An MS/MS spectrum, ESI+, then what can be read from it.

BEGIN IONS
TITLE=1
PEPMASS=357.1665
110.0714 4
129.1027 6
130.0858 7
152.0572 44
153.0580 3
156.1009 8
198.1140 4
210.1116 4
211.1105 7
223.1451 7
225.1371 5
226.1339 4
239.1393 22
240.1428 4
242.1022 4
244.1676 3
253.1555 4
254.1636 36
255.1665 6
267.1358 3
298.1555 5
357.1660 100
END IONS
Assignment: Small ions: 130.0858 C6H12NO2+, 129.1027 C6H13N2O+. Eluted at 1.3 min.

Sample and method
Organism: Kyphosus hawaiiensis
MS platform: maXis
Preparation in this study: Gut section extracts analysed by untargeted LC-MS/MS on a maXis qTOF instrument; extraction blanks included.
Setting: wild-caught
Material: gut (foregut or midgut)
Treatment: wild diet
Project: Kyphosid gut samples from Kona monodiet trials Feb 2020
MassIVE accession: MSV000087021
